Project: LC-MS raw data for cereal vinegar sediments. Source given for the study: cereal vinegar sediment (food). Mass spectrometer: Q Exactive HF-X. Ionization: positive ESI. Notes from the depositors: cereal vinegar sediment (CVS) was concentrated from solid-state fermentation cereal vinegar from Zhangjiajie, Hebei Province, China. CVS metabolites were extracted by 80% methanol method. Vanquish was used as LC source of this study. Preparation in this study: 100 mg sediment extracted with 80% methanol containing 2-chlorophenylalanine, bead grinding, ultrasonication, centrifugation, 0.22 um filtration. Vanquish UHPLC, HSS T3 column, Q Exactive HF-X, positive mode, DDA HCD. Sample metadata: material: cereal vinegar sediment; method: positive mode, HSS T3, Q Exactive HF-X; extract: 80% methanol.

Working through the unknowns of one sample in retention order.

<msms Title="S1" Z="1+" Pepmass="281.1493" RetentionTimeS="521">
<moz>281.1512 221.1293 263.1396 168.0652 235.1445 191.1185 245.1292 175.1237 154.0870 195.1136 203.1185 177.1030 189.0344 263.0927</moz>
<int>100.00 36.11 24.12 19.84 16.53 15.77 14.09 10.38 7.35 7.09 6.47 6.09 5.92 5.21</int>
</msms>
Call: Likely formula C14H20N2O4 ([M+H]+, ion C14H21N2O4+). Estimated probability 0.80.
Annotated peaks: 281.1512 = precursor; 263.1396 = C14H19N2O3+ (loss of H2O); 245.1292 = C14H17N2O2+ (loss of 2 H2O); 235.1445 = C13H19N2O2+ (loss of CH2O2); 221.1293 = C12H17N2O2+ (loss of C2H4O2); 203.1185 = C12H15N2O+ (loss of C2H6O3); 195.1136 = C10H15N2O2+ (loss of C4H6O2); 191.1185 = C11H15N2O+ (loss of C3H6O3); 177.1030 = C10H13N2O+; 175.1237 = C11H15N2+; 154.0870 = C8H12NO2+

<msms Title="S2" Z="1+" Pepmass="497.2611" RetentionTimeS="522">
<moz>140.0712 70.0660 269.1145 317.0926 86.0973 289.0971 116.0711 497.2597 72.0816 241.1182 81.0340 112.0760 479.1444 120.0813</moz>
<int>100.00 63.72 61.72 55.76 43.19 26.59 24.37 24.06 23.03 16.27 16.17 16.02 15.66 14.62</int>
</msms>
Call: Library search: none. No formula scored well. Low-mass fragments fit 140.0712 C7H10NO2+, 120.0813 C8H10N+, 116.0711 C5H10NO2+, 112.0760 C6H10NO+, 86.0973 C5H12N+, 81.0340 C5H5O+, 72.0816 C4H10N+, 70.0660 C4H8N+.

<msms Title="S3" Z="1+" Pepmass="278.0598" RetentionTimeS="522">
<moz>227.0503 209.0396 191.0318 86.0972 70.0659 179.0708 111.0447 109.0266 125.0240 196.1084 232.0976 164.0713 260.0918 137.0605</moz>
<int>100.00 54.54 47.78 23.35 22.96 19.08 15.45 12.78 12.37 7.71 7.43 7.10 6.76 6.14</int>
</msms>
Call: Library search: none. No formula scored well. Low-mass fragments fit 125.0240 C6H5O3+, 111.0447 C6H7O2+, 70.0659 C4H8N+.

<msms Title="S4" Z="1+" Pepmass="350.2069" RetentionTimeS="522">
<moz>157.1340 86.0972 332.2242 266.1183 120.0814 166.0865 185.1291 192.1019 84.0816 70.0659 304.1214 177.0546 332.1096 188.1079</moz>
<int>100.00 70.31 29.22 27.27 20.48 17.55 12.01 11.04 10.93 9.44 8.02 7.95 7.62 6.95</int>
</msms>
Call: [M+H]+ of C18H27N3O4; a weak lead is Ala-Leu-Phe, CC(C)CC(NC(=O)C(C)N)C(=O)NC(Cc1ccccc1)C(=O)O or something close to it. Estimated probability 0.51.
Annotated peaks: 192.1019 = C11H14NO2+; 188.1079 = C12H14NO+; 185.1291 = C9H17N2O2+; 177.0546 = C10H9O3+; 166.0865 = C9H12NO2+; 157.1340 = C8H17N2O+; 120.0814 = C8H10N+; 86.0972 = C5H12N+; 84.0816 = C5H10N+; 70.0659 = C4H8N+
Chance of each structure for C18H27N3O4 [M+H]+: Ala-Leu-Phe, CC(C)CC(NC(=O)C(C)N)C(=O)NC(Cc1ccccc1)C(=O)O 0.13; Leu-Ala-Phe, CC(C)CC(N)C(=O)NC(C)C(=O)NC(Cc1ccccc1)C(=O)O 0.12; Ala-Ile-Phe, CCC(C)C(NC(=O)C(C)N)C(=O)NC(Cc1ccccc1)C(=O)O 0.07; Ala-Phe-Leu, CC(C)CC(NC(=O)C(Cc1ccccc1)NC(=O)C(C)N)C(=O)O 0.04; Ile-Ala-Phe, CCC(C)C(N)C(=O)NC(C)C(=O)NC(Cc1ccccc1)C(=O)O 0.04; not listed 0.60

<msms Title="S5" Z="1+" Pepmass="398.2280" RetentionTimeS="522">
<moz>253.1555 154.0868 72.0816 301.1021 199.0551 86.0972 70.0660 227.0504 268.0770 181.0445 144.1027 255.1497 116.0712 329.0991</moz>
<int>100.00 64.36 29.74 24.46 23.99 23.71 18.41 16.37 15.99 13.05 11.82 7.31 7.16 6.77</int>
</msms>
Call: Tentative composition C19H32N3O6+. Estimated probability 0.54.
Annotated peaks: 255.1497 = C16H19N2O+; 253.1555 = C13H21N2O3+; 154.0868 = C8H12NO2+; 144.1027 = C7H14NO2+; 116.0712 = C5H10NO2+; 86.0972 = C5H12N+; 72.0816 = C4H10N+; 70.0660 = C4H8N+

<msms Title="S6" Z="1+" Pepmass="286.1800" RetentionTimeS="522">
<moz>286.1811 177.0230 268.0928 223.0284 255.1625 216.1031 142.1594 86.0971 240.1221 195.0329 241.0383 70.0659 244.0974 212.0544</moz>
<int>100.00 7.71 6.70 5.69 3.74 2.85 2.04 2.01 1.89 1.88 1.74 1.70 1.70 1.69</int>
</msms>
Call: Reads as calcium adduct ion (CaC12H28N3O2+). Estimated probability 0.54.

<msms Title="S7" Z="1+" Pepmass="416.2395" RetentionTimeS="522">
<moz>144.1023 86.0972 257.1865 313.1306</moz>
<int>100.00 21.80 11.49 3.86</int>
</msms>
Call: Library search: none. Ranked ion formulas (unconfirmed): C19H34N3O7+ (score 0.55, explains 91%). Top candidate: [M+H]+ of C19H33N3O7. Assuming C19H34N3O7+: peaks explained: 257.1865 C13H25N2O3+, 144.1023 C7H14NO2+, 86.0972 C5H12N+.

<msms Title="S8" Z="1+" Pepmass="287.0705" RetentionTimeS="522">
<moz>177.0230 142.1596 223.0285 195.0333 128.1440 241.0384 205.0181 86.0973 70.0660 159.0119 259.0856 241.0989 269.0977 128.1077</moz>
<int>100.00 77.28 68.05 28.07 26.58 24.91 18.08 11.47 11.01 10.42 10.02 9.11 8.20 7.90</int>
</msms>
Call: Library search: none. No formula scored well. Low-mass fragments fit 128.1077 C7H14NO+, 86.0973 C5H12N+, 70.0660 C4H8N+.

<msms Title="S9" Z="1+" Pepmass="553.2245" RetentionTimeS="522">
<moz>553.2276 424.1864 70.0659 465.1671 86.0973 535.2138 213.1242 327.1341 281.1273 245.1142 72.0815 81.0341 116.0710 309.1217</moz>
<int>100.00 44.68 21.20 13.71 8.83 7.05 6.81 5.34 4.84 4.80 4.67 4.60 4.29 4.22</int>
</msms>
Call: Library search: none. No formula scored well. Low-mass fragments fit 116.0710 C5H10NO2+, 86.0973 C5H12N+, 81.0341 C5H5O+, 72.0815 C4H10N+, 70.0659 C4H8N+.

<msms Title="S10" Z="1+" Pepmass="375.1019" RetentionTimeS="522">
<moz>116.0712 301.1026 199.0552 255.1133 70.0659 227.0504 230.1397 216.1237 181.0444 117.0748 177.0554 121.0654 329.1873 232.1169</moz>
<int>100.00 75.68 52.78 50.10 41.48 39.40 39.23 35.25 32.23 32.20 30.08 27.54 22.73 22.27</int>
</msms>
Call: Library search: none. Ranked ion formulas (unconfirmed): C18H19N2O5S+ (score 0.16, explains 80%). Neutral losses: C2H2O3 to 301.1026. Low-mass fragments fit 121.0654 C8H9O+, 116.0712 C5H10NO2+, 70.0659 C4H8N+.

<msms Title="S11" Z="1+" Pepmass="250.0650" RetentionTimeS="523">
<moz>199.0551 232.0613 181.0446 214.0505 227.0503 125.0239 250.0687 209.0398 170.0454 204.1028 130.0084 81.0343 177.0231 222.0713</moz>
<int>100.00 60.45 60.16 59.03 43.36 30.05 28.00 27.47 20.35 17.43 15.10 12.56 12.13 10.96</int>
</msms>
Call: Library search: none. No formula scored well. Neutral losses: CO to 222.0713. Low-mass fragments fit 81.0343 C5H5O+.

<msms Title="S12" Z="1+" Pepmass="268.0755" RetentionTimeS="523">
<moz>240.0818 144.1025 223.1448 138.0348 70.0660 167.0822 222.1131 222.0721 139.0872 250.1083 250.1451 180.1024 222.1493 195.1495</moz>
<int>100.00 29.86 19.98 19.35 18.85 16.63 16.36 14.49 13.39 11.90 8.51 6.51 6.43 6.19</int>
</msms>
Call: Likely metal adduct ion. Estimated probability 0.54.

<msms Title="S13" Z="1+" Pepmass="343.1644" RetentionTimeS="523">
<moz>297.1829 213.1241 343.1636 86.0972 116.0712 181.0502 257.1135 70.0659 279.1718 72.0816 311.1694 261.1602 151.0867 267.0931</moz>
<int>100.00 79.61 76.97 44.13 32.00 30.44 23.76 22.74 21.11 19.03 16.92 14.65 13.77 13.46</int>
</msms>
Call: Tentative composition C19H23N2O4+. A better scan would help confirm this. Estimated probability 0.73.
Annotated peaks: 343.1636 = precursor; 261.1602 = C15H21N2O2+ (loss of C4H2O2); 213.1241 = C10H17N2O3+; 181.0502 = C9H9O4+; 151.0867 = C8H11N2O+; 116.0712 = C5H10NO2+; 86.0972 = C5H12N+; 72.0816 = C4H10N+; 70.0659 = C4H8N+

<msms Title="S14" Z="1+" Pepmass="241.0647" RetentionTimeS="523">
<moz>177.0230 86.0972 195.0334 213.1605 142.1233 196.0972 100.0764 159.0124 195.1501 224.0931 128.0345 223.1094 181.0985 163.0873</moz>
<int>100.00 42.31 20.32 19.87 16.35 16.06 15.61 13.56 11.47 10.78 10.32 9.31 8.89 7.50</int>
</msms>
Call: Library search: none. No formula scored well. Low-mass fragments fit 128.0345 C5H6NO3+, 100.0764 C5H10NO+.

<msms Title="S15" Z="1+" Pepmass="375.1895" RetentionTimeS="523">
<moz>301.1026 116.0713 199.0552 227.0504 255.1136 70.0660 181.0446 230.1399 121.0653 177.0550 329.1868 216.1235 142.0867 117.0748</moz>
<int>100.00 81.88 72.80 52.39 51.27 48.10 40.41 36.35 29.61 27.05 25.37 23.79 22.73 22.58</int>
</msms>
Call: Likely formula C20H26N2O5 ([M+H]+, ion C20H27N2O5+). Estimated probability 0.72.
Annotated peaks: 329.1868 = C19H25N2O3+ (loss of CH2O2); 255.1136 = C15H15N2O2+; 230.1399 = C11H20NO4+; 216.1235 = C10H18NO4+; 177.0550 = C10H9O3+; 142.0867 = C7H12NO2+; 121.0653 = C8H9O+; 116.0713 = C5H10NO2+; 70.0660 = C4H8N+

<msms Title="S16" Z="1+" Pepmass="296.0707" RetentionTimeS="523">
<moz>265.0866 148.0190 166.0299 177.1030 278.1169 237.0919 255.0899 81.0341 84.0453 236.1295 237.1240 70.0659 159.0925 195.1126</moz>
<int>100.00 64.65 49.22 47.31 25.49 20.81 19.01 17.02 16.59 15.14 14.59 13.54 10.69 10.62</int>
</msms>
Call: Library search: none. No formula scored well. Low-mass fragments fit 159.0925 C10H11N2+, 84.0453 C4H6NO+, 81.0341 C5H5O+, 70.0659 C4H8N+.

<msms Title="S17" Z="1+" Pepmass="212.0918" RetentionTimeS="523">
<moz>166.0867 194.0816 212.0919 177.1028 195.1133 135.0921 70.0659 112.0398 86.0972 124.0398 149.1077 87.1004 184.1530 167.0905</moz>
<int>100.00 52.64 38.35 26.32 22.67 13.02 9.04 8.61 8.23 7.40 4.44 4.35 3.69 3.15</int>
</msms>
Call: Likely formula C10H13NO4 ([M+H]+, ion C10H14NO4+). Estimated probability 0.82.
Annotated peaks: 212.0919 = precursor; 194.0816 = C10H12NO3+ (loss of H2O); 166.0867 = C9H12NO2+ (loss of CH2O2); 124.0398 = C6H6NO2+ (loss of C4H8O2); 112.0398 = C5H6NO2+; 70.0659 = C4H8N+

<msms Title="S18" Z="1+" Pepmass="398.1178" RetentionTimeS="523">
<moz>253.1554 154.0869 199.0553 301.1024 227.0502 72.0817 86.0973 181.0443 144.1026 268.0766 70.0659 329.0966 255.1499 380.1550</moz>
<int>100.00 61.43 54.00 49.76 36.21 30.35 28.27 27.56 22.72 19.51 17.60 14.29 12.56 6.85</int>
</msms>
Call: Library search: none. No formula scored well. Low-mass fragments fit 154.0869 C8H12NO2+, 144.1026 C7H14NO2+, 86.0973 C5H12N+, 72.0817 C4H10N+, 70.0659 C4H8N+.

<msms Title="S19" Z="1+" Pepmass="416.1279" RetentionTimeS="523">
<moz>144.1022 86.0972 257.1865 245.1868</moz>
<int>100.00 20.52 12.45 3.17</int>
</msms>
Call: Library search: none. No formula scored well. Low-mass fragments fit 144.1022 C7H14NO2+, 86.0972 C5H12N+.

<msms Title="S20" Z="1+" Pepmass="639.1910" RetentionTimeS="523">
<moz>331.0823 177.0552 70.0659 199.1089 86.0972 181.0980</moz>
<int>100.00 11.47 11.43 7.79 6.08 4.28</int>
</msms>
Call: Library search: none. No formula scored well. Low-mass fragments fit 86.0972 C5H12N+, 70.0659 C4H8N+.

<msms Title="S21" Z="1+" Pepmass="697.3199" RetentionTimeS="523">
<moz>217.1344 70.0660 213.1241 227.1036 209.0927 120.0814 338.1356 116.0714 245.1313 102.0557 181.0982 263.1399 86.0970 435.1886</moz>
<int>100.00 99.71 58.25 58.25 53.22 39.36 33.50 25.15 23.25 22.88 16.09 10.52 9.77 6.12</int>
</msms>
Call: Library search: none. No formula scored well. Low-mass fragments fit 120.0814 C8H10N+, 116.0714 C5H10NO2+, 102.0557 C4H8NO2+, 86.0970 C5H12N+, 70.0660 C4H8N+.

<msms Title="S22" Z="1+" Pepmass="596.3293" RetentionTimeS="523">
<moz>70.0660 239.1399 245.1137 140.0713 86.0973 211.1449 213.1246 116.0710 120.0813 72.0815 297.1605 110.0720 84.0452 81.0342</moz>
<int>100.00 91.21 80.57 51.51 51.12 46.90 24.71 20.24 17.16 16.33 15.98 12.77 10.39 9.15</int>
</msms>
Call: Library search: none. Ranked ion formulas (unconfirmed): C28H46N5O9+ (score 0.14, explains 100%). Low-mass fragments fit 140.0713 C7H10NO2+, 120.0813 C8H10N+, 116.0710 C5H10NO2+, 110.0720 C5H8N3+, 86.0973 C5H12N+, 84.0452 C4H6NO+, 81.0342 C5H5O+, 72.0815 C4H10N+, 70.0660 C4H8N+.

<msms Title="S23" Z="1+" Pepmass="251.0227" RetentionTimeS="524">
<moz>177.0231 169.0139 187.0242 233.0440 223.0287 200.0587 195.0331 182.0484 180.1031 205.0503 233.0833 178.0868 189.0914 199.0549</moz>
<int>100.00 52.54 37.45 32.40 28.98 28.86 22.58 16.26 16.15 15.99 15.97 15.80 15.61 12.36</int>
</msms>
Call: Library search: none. Ranked ion formulas (unconfirmed): C8H11O7S+ (score 0.11, explains 37%). Neutral losses: CO to 223.0287, C2H2O3 to 177.0231.

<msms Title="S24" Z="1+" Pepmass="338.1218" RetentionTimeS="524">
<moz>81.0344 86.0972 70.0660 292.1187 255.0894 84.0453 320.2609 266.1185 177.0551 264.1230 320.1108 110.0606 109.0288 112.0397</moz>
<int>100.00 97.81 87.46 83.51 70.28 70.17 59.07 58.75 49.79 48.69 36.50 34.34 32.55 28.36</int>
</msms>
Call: Tentative composition C16H20NO7+. A better scan would help confirm this. Estimated probability 0.51.
Annotated peaks: 292.1187 = C15H18NO5+ (loss of CH2O2); 255.0894 = C15H13NO3+•; 177.0551 = C10H9O3+; 112.0397 = C5H6NO2+; 110.0606 = C6H8NO+; 109.0288 = C6H5O2+; 86.0972 = C5H12N+; 84.0453 = C4H6NO+; 81.0344 = C5H5O+; 70.0660 = C4H8N+

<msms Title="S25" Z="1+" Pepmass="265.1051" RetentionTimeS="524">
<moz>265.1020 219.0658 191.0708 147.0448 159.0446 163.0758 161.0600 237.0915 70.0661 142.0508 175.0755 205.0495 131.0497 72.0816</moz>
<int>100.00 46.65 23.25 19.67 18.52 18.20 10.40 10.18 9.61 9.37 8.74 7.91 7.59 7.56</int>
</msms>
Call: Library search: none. No formula scored well. Low-mass fragments fit 142.0508 C6H8NO3+, 72.0816 C4H10N+, 70.0661 C4H8N+.

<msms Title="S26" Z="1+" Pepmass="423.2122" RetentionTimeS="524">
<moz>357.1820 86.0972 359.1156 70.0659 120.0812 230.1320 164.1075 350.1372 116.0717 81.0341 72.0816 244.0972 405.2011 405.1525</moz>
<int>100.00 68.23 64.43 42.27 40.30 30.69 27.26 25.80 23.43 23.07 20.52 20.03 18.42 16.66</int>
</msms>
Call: Tentative composition C21H31N2O7+. This ion alone may not settle the call. Estimated probability 0.59.
Annotated peaks: 357.1820 = C20H25N2O4+ (loss of CH6O3); 350.1372 = C18H22O7+•; 244.0972 = C14H14NO3+; 230.1320 = C15H18O2+•; 164.1075 = C10H14NO+; 120.0812 = C8H10N+; 116.0717 = C5H10NO2+; 86.0972 = C5H12N+; 81.0341 = C5H5O+; 72.0816 = C4H10N+; 70.0659 = C4H8N+

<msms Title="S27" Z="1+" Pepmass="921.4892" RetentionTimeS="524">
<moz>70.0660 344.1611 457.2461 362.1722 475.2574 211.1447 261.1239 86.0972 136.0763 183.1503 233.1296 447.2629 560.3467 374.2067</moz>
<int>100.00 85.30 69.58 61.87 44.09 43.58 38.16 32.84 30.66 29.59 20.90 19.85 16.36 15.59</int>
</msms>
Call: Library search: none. No formula scored well. Low-mass fragments fit 136.0763 C8H10NO+, 86.0972 C5H12N+, 70.0660 C4H8N+.

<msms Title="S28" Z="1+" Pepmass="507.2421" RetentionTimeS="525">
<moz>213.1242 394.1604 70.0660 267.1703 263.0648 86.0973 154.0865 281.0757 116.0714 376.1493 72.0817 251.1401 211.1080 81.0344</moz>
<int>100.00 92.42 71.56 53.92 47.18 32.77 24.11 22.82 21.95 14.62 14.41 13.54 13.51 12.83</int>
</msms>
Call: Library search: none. No formula scored well. Low-mass fragments fit 116.0714 C5H10NO2+, 86.0973 C5H12N+, 81.0344 C5H5O+, 72.0817 C4H10N+, 70.0660 C4H8N+.

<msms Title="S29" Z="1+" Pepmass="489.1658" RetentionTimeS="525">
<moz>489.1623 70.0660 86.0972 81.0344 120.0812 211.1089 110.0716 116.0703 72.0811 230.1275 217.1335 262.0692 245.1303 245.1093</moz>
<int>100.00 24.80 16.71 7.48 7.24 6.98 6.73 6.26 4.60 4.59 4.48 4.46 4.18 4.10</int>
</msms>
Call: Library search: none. No formula scored well. Low-mass fragments fit 120.0812 C8H10N+, 110.0716 C5H8N3+, 86.0972 C5H12N+, 81.0344 C5H5O+, 72.0811 C4H10N+, 70.0660 C4H8N+.
